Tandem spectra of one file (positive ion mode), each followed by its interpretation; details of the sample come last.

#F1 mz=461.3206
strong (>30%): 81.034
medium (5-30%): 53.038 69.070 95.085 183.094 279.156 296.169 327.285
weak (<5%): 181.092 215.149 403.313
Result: Low-mass fragments fit 69.070 C5H9+. Candidate ion formulas, none certain: C23H45N2O7+ (score 0.27, explains 87%). Eluted at 2.9 min.

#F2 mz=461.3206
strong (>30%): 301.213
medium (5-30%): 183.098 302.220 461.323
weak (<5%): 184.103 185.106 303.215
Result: Candidate ion formulas, none certain: C23H45N2O7+ (score 0.19, explains 94%). Eluted at 2.9 min.

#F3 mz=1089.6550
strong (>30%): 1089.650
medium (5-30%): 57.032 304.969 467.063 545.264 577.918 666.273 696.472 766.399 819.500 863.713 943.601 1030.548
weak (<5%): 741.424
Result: Neutral losses: C6H10O4 to 943.601. Low-mass fragments fit 57.032 C3H5O+. Eluted at 3.1 min.

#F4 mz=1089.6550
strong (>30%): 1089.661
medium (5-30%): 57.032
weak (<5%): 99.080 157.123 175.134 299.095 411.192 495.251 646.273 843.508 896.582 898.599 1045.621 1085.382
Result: Low-mass fragments fit 157.123 C9H17O2+, 57.032 C3H5O+. Eluted at 3.1 min.

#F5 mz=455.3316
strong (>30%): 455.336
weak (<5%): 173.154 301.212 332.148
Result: Best ion formula, uncertain: C24H48NaO6+. A better scan would help confirm this. Eluted at 2.9 min.

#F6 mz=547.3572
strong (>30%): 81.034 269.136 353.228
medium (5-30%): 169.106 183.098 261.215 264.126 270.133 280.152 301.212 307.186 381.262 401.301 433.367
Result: Neutral losses: C6H10O4 to 401.301. Low-mass fragments fit 81.034 C5H5O+. Candidate ion formulas, none certain: C27H51N2O9+ (score 0.19, explains 91%). Eluted at 2.9 min.

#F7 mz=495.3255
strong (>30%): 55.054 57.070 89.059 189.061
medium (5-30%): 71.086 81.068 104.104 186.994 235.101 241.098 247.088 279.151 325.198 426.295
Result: Low-mass fragments fit 89.059 C4H9O2+, 57.070 C4H9+, 55.054 C4H7+. Possible markers: 89.059 (polyethylene glycol unit). Eluted at 2.8 min.

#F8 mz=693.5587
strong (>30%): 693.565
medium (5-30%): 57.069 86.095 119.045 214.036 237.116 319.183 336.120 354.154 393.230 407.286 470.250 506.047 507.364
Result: Low-mass fragments fit 86.095 C5H12N+, 57.069 C4H9+. Possible markers: 86.095 (leucine or isoleucine immonium). Eluted at 2.9 min.

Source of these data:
Sample origin: Antarctic bacteria
Acquired on: Agilent QTOF
Treatment: untreated control
Medium: M2
Title: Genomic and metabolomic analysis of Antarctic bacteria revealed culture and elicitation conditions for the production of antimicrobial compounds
